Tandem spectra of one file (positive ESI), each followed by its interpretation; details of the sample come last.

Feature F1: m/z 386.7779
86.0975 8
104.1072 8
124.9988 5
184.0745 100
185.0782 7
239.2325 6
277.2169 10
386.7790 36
Fragments with one fitting formula: 104.1072 C5H14NO+, 86.0975 C5H12N+. No formula scored well. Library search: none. RT 710 s.

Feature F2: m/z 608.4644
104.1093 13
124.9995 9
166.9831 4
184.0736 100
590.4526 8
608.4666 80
C32H67NO7P+; most likely C32H66NO7P as [M+H]+. No structure assigned. This scan alone may not settle the call. Estimated probability 0.90. RT 718 s.
Fragment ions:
  608.4666 C32H67NO7P+ precursor
  184.0736 C5H15NO4P+

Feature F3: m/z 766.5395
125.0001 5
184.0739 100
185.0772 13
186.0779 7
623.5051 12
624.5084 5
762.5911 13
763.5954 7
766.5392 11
Ion formula probably C43H77NO8P+. Estimated probability 0.82. RT 759 s.
Fragment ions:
  766.5392 C43H77NO8P+ precursor
  184.0739 C5H15NO4P+
  125.0001 C2H6O4P+

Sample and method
Organism: Mus musculus
MS platform: maXis 4G
Preparation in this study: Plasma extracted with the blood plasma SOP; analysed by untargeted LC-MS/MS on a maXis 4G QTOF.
Sample: group: germ-free mouse
Data set: Nobel twin study blood plasma
MassIVE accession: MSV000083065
